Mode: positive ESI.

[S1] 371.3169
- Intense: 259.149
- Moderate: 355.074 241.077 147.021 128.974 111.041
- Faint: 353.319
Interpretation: Ion formula C22H43O4+; adduct and structure open. This scan alone may not settle the call. Much of the strong signal is not assigned to this ion. RT = 12.2 min

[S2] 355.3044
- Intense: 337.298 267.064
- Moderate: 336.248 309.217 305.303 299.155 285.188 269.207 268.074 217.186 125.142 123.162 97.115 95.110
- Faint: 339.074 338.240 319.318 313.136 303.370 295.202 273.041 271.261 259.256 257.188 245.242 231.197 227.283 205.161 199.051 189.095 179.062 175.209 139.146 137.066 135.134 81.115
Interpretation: No confident match or formula. RT = 12.2 min

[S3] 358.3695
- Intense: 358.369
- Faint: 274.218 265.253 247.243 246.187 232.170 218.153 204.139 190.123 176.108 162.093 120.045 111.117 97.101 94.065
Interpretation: Best ion formula, uncertain: C22H48NO2+. This scan alone may not settle the call. RT = 12.2 min

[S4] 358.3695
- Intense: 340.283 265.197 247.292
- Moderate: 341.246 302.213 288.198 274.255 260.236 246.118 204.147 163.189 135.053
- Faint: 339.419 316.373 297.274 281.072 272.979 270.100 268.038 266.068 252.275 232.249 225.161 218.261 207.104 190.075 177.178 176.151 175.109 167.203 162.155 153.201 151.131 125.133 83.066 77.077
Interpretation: Best ion formula, uncertain: C22H48NO2+. Much of the strong signal is not assigned to this ion. RT = 12.2 min

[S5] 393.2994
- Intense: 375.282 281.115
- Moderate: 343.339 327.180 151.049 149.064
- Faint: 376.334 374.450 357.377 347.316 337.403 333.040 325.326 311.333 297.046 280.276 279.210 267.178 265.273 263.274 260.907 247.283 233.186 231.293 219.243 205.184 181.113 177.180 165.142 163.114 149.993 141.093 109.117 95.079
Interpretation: Ion formula C22H42NaO4+; adduct and structure open. Another ion of the same compound would help confirm this. Much of the strong signal is not assigned to this ion. RT = 12.2 min

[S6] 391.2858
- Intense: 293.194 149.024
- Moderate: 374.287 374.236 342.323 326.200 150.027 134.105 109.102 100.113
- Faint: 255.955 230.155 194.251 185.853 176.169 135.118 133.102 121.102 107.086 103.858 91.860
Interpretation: C24H39O4+; most likely C24H38O4 as [M+H]+. No structure assigned. RT = 12.2 min

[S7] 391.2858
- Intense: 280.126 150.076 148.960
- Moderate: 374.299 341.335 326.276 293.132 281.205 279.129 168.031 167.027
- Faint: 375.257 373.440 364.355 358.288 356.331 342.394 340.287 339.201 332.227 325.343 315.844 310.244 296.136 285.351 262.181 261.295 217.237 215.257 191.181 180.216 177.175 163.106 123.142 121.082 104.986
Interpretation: Best ion formula, uncertain: C24H39O4+. This scan alone may not settle the call. Much of the strong signal is not assigned to this ion. RT = 12.2 min

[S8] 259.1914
- Intense: 207.059 203.180 201.128 177.164 [C13H21+ loss of CH6O4] 175.149 [C13H19+ loss of CH8O4] 129.055 [C6H9O3+] 111.044 [C6H7O2+] 109.101 [C8H13+]
- Moderate: 249.305 217.159 133.033 123.117 [C9H15+] 101.962
Interpretation: Best ion formula, uncertain: C14H27O4+. (p = 0.70). RT = 12.2 min.
Ranked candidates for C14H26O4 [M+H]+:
  Diisobutyl adipate, CC(C)COC(=O)CCCCC(=O)OCC(C)C: 0.22
  dibutyladipate, CCCCOC(=O)CCCCC(=O)OCCCC: 0.12
  6-(6-methylheptoxy)-6-oxohexanoic acid, CC(C)CCCCCOC(=O)CCCCC(=O)O: 0.05
  none of these: 0.61

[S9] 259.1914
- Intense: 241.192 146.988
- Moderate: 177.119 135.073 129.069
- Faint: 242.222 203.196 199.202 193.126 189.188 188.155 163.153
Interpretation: Best ion formula, uncertain: C14H27O4+. This scan alone may not settle the call. Much of the strong signal is not assigned to this ion. RT = 12.2 min

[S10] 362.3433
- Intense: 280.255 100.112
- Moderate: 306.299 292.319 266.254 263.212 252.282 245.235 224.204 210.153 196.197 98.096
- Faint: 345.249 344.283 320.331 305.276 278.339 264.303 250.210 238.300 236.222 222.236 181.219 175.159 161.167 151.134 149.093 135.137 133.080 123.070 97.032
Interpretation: C24H44NO+; most likely C24H43NO as [M+H]+. No structure assigned. Much of the strong signal is not assigned to this ion. RT = 12.2 min

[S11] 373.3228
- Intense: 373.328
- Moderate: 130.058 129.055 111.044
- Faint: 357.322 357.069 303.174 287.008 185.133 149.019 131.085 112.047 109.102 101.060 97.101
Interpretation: Low-mass fragments fit 129.055 C6H9O3+, 111.044 C6H7O2+, 109.102 C8H13+, 97.101 C7H13+. RT = 12.2 min

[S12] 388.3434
- Intense: 370.259 100.113 [C6H14N+]
- Moderate: 187.093 133.101 [C10H13+] 129.896 121.102 [C9H13+] 117.873 116.072 [C5H10NO2+] 95.086 [C7H11+]
Interpretation: Best ion formula, uncertain: C22H46NO4+. (p = 0.65). RT = 12.3 min.
Ranked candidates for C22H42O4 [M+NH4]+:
  1-hydroxybutan-2-yl (E)-18-hydroxyoctadec-9-enoate, CCC(CO)OC(=O)CCCCCCCC=CCCCCCCCCO: 0.17
  (3-hydroxy-2-methylpropyl) (E)-18-hydroxyoctadec-9-enoate, CC(CO)COC(=O)CCCCCCCC=CCCCCCCCCO: 0.07
  Dimethyl icosanedioate, COC(=O)CCCCCCCCCCCCCCCCCCC(=O)OC: 0.04
  none of these: 0.72

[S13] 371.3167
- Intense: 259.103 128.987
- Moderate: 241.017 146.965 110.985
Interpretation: Ion formula C22H43O4+; adduct and structure open. This scan alone may not settle the call. Much of the strong signal is not assigned to this ion. RT = 12.3 min

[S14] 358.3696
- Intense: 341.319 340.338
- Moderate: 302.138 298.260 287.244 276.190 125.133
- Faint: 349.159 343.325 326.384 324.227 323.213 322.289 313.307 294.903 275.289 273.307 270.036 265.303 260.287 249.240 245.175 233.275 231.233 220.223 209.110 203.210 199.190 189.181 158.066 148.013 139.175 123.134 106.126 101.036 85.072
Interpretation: Best ion formula, uncertain: C22H48NO2+. Much of the strong signal is not assigned to this ion. RT = 12.3 min

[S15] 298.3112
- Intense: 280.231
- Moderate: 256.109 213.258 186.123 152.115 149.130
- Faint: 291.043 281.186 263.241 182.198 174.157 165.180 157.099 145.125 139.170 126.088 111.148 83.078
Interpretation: Best ion formula, uncertain: C19H40NO+. Much of the strong signal is not assigned to this ion. RT = 12.4 min

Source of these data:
Source: Homo sapiens
Acquired on: LTQ Orbitrap Velos
Study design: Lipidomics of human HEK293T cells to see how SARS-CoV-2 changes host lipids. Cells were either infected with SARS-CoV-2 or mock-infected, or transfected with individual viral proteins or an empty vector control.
Time: 24 h
Treatment: SARS-CoV-2 infection (USA-WA1/2020)
Material: cells
Strain: HEK293T-ACE2
Title: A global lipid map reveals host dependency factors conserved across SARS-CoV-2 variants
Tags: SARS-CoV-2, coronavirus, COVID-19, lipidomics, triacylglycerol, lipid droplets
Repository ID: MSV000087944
